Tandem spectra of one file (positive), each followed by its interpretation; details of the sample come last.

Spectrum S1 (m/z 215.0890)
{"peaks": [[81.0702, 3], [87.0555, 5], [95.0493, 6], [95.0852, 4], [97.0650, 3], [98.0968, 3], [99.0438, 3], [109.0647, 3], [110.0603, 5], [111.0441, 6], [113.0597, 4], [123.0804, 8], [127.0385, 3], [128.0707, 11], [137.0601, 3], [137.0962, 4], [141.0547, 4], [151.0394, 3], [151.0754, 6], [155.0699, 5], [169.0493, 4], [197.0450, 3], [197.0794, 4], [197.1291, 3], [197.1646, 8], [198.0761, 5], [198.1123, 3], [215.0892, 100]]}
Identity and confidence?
Best ion formula, uncertain: C8H16NaO5+. A better scan would help confirm this. Retention 1.6 min.

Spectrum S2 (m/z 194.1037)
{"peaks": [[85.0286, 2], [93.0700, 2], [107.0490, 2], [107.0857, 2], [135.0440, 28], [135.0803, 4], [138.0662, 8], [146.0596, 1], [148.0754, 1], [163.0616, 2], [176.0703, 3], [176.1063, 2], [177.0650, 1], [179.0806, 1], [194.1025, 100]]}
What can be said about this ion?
Small ions: 138.0662 C6H8N3O+, 135.0803 C9H11O+. Formula: undetermined. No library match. Retention 1.6 min.

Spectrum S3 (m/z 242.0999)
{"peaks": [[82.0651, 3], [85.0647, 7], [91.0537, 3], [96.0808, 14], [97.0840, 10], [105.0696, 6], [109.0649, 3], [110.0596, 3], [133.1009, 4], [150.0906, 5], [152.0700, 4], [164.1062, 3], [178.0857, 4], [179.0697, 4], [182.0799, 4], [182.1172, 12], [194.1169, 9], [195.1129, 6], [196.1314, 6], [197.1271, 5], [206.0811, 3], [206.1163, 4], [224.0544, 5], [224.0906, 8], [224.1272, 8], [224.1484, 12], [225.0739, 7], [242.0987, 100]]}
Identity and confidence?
Ion formula C9H17NNaO5+; adduct and structure open. Another ion of the same compound would help confirm this. Retention 1.8 min.

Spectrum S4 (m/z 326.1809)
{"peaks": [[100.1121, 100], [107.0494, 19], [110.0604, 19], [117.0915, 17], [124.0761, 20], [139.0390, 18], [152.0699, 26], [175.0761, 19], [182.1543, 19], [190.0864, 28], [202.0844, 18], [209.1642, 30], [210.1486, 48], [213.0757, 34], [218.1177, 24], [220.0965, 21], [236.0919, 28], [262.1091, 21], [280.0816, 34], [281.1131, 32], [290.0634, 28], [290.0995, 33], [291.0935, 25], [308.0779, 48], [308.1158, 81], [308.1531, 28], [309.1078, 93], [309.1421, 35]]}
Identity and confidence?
Best ion formula, uncertain: C13H28NO8+. This spectrum alone may not be enough to confirm it. Retention 1.9 min.

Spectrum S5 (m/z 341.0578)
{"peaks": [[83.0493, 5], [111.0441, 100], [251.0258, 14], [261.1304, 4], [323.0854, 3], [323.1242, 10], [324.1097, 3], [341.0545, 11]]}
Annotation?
Small ions: 111.0441 C6H7O2+, 83.0493 C5H7O+. Formula: undetermined. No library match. Retention 1.9 min.

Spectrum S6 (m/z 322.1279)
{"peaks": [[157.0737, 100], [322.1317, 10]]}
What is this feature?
Candidate ion formulas, none certain: C16H20NO6+ 0.19. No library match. Retention 2.0 min.

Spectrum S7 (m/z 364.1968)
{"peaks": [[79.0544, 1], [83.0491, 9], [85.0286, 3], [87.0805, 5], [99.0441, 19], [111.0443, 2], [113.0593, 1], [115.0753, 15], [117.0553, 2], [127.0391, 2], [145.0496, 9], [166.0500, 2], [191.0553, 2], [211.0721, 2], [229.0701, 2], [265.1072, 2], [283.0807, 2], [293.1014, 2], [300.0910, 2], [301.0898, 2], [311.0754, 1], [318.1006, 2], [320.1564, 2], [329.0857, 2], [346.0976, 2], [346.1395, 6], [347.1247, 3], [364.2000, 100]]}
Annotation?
Small ions: 145.0496 C6H9O4+, 127.0391 C6H7O3+, 115.0753 C6H11O2+, 113.0593 C6H9O2+, 111.0443 C6H7O2+, 99.0441 C5H7O2+, 87.0805 C5H11O+, 85.0286 C4H5O2+, 83.0491 C5H7O+, 79.0544 C6H7+. Formula: undetermined. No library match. Retention 2.0 min.

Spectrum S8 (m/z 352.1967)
{"peaks": [[84.0812, 8, "C5H10N+"], [85.0286, 7, "C4H5O2+"], [88.0759, 14, "C4H10NO+"], [98.0601, 20, "C5H8NO+"], [101.0602, 7, "C5H9O2+"], [110.0600, 7, "C6H8NO+"], [112.0754, 11, "C6H10NO+"], [116.0707, 11, "C5H10NO2+"], [118.0863, 100, "C5H12NO2+"], [130.0858, 7, "C6H12NO2+"], [142.0865, 14, "C7H12NO2+"], [144.1018, 8, "C7H14NO2+"], [152.0708, 6, "C8H10NO2+"], [160.0970, 16, "C7H14NO3+"], [174.1128, 35, "C8H16NO3+"], [200.1084, 7], [260.0970, 6], [293.1146, 6], [302.1171, 8], [306.1008, 12], [306.1413, 6], [307.1339, 10], [316.0844, 10], [317.1177, 6], [320.1704, 13, "C14H26NO7+ (loss of CH4O)"], [334.0962, 16], [334.1352, 18], [335.1213, 22]]}
Identity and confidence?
C15H30NO8+; most likely C15H29NO8 as [M+H]+. No structure assigned. Class: Organooxygen compounds. Estimated probability 0.90. Retention 2.1 min.

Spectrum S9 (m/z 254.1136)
{"peaks": [[94.0288, 12, "C5H4NO+"], [151.0503, 100, "C7H7N2O2+"], [236.0899, 5], [254.1133, 42, "C11H16N3O4+ (precursor)"]]}
What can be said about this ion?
Best ion formula, uncertain: C11H16N3O4+. Estimated probability 0.55. Retention 2.1 min.

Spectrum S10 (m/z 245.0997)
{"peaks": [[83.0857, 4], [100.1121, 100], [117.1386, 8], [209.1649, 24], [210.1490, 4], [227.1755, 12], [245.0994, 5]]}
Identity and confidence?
Formula: undetermined. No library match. Retention 2.2 min.

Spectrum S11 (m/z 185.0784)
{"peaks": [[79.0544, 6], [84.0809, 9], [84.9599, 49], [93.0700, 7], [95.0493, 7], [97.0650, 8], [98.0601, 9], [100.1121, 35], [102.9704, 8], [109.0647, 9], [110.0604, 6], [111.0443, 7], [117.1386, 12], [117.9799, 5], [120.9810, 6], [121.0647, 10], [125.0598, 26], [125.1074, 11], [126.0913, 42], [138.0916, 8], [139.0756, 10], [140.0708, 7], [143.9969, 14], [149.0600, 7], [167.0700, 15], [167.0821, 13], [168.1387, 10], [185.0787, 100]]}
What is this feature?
Small ions: 140.0708 C7H10NO2+, 111.0443 C6H7O2+, 110.0604 C6H8NO+. Formula: undetermined. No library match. Retention 2.2 min.

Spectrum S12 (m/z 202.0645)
{"peaks": [[83.0493, 3, "C5H7O+"], [84.0446, 10, "C4H6NO+"], [86.0603, 3, "C4H8NO+"], [90.0552, 2, "C3H8NO2+"], [95.0496, 3, "C6H7O+"], [95.0605, 16, "C5H7N2+"], [97.0651, 3], [98.0602, 5, "C5H8NO+"], [99.0441, 2, "C5H7O2+"], [100.0757, 3, "C5H10NO+"], [107.0857, 7], [110.0604, 6, "C6H8NO+ (loss of CH4N2OS)"], [111.0444, 4, "C6H7O2+ (loss of CH5N3S)"], [111.0553, 33, "C5H7N2O+ (loss of C2H5NOS)"], [113.0596, 3], [124.0758, 7, "C7H10NO+ (loss of H2N2OS)"], [125.0599, 6], [126.0551, 9, "C6H8NO2+ (loss of CH4N2S)"], [128.0706, 6, "C6H10NO2+ (loss of CH2N2S)"], [138.1026, 2, "C7H12N3+ (loss of O2S)"], [140.0708, 4, "C7H10NO2+ (loss of H2N2S)"], [142.0864, 10, "C7H12NO2+ (loss of N2S)"], [152.0706, 4], [166.0867, 4], [170.0813, 5], [184.0971, 7], [184.1331, 2], [202.0647, 100, "C7H12N3O2S+ (precursor)"]]}
Best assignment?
Best ion formula, uncertain: C7H12N3O2S+. Estimated probability 0.75. Retention 2.3 min.

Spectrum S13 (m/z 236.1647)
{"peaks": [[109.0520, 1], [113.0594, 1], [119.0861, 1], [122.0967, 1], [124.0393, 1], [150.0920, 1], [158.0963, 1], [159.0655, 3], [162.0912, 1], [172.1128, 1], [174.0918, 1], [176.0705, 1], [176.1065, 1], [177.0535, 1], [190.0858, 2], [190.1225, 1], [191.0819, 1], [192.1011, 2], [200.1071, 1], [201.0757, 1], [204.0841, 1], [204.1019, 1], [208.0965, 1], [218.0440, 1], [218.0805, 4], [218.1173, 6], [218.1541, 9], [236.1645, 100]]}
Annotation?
C14H22NO2+; most likely C14H21NO2 as [M+H]+. No structure assigned. Retention 2.3 min.

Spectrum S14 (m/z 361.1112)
{"peaks": [[83.0492, 2, "C5H7O+"], [85.0285, 2, "C4H5O2+"], [95.0492, 2, "C6H7O+"], [99.0440, 1, "C5H7O2+"], [111.0436, 2, "C6H7O2+"], [133.1001, 2], [138.0546, 2], [151.0745, 2, "C9H11O2+"], [189.0908, 2, "C12H13O2+"], [216.8865, 1], [227.1047, 1], [259.0787, 3, "C9H16NaO7+"], [278.7760, 1], [279.0838, 2], [280.0894, 3], [298.0961, 2], [301.0903, 8, "C11H18NaO8+ (loss of C2H4O2)"], [308.1155, 1], [315.1334, 2], [326.0942, 3], [343.0901, 3], [343.1294, 3], [361.1093, 100, "C13H22NaO10+ (precursor)"]]}
Which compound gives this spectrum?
Best ion formula, uncertain: C13H22NaO10+. Another ion of the same compound would help confirm this. Estimated probability 0.69. Retention 2.6 min.

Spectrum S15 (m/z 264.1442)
{"peaks": [[84.0447, 28, "C4H6NO+"], [95.0492, 16, "C6H7O+"], [98.0600, 34, "C5H8NO+"], [108.0443, 15, "C6H6NO+"], [113.0599, 14, "C6H9O2+"], [119.0703, 44, "C5H11O3+"], [126.0550, 59, "C6H8NO2+"], [127.0751, 14, "C7H11O2+"], [140.0706, 100, "C7H10NO2+"], [141.0547, 33, "C7H9O3+"], [150.0552, 50, "C8H8NO2+"], [155.0712, 26, "C8H11O3+"], [158.0814, 15, "C7H12NO3+"], [172.0970, 30, "C8H14NO3+ (loss of C3H8O3)"], [182.0815, 80, "C9H12NO3+ (loss of C2H10O3)"], [190.0864, 15], [190.1219, 26], [200.0916, 16, "C9H14NO4+ (loss of C2H8O2)"], [204.1038, 36], [204.1229, 14, "C9H18NO4+ (loss of C2H4O2)"], [204.1389, 17], [218.1167, 31], [232.0960, 29], [232.1166, 28], [246.0764, 14], [246.1121, 71], [246.1334, 97, "C11H20NO5+ (loss of H2O)"], [247.1071, 23]]}
Identity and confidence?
C11H22NO6+; most likely C11H21NO6 as [M+H]+. No structure assigned. Estimated probability 0.72. Retention 2.6 min.

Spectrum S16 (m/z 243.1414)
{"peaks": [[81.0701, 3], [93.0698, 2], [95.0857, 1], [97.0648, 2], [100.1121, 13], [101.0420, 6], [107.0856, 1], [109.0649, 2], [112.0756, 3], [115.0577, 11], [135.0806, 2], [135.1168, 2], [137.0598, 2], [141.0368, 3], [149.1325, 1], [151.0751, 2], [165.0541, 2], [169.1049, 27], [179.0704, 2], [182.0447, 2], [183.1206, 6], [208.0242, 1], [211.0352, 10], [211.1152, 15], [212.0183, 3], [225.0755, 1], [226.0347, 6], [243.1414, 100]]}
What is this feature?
Losses from the precursor: CH4O to 211.1152, C2H4O2 to 183.1206. Small ions: 149.1325 C11H17+, 135.1168 C10H15+, 109.0649 C7H9O+, 107.0856 C8H11+, 97.0648 C6H9O+, 95.0857 C7H11+, 93.0698 C7H9+, 81.0701 C6H9+. Formula: undetermined. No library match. Retention 2.7 min.

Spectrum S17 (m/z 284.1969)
{"peaks": [[99.0918, 6, "C5H11N2+"], [100.0757, 12, "C5H10NO+"], [108.0813, 2, "C7H10N+"], [141.1022, 14, "C7H13N2O+"], [142.0866, 1, "C7H12NO2+"], [154.0866, 2, "C8H12NO2+"], [178.0863, 1], [182.1544, 1, "C11H20NO+"], [185.1286, 27, "C9H17N2O2+ (loss of C5H9NO)"], [192.0660, 1], [196.1128, 1], [206.0459, 1], [206.0827, 2], [210.1861, 2, "C13H24NO+ (loss of CH2N2O2)"], [220.0978, 2], [223.1243, 2], [224.0932, 2], [237.1820, 2], [238.1069, 3], [240.1496, 4], [248.0930, 2], [248.1301, 1], [252.0885, 1], [266.1041, 4], [266.1392, 2], [266.1780, 2], [267.1351, 1], [284.1974, 100, "C14H26N3O3+ (precursor)"]]}
Identity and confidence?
C14H26N3O3+; most likely C14H25N3O3 as [M+H]+. No structure assigned. Estimated probability 0.83. Retention 2.7 min.

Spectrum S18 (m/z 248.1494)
{"peaks": [[83.0493, 4], [88.0758, 100, "C4H10NO+"], [97.0649, 6, "C6H9O+"], [99.0442, 5, "C5H7O2+"], [106.0862, 6, "C4H12NO2+"], [111.0441, 8, "C6H7O2+"], [112.0758, 4, "C6H10NO+"], [115.0387, 4, "C5H7O3+"], [116.0710, 5, "C5H10NO2+"], [124.0756, 6, "C7H10NO+"], [125.0599, 7, "C7H9O2+"], [139.0755, 7, "C8H11O2+"], [155.0703, 8, "C8H11O3+ (loss of C3H11NO2)"], [156.0657, 4], [156.1017, 14, "C8H14NO2+ (loss of C3H8O3)"], [157.0861, 25, "C8H13O3+ (loss of C3H9NO2)"], [167.0706, 5, "C9H11O3+ (loss of C2H11NO2)"], [187.0964, 20, "C9H15O4+ (loss of C2H7NO)"], [195.1015, 8, "C11H15O3+ (loss of 2 H2O + NH3)"], [198.1127, 11, "C10H16NO3+ (loss of CH6O2)"], [213.0756, 7], [213.1130, 4, "C11H17O4+ (loss of H2O + NH3)"], [216.0863, 5], [216.1228, 7, "C10H18NO4+ (loss of CH4O)"], [230.0814, 9], [230.1183, 9], [230.1543, 5], [231.0867, 4]]}
Which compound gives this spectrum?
C11H22NO5+; most likely C11H21NO5 as [M+H]+. No structure assigned. Estimated probability 0.83. Retention 2.7 min.

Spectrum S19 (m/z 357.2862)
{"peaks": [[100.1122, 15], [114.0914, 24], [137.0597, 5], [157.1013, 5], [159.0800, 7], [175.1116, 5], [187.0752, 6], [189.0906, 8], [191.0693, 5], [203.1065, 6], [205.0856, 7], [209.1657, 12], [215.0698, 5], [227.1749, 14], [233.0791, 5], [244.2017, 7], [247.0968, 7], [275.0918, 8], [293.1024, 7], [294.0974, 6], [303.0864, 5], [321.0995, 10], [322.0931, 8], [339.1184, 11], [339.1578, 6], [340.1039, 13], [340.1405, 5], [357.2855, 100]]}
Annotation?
Ion formula C18H37N4O3+; adduct and structure open. A better scan would help confirm this. Retention 2.7 min.

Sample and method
Source given for the study: environmental samples
Mass spectrometer: Q Exactive
Preparation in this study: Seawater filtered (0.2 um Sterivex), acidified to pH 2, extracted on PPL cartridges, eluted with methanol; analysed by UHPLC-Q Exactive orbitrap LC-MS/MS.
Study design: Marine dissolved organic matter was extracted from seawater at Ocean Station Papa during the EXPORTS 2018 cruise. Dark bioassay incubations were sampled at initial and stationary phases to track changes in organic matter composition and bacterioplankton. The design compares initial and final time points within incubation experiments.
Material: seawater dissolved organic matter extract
Setting: dark incubation experiment
Extract: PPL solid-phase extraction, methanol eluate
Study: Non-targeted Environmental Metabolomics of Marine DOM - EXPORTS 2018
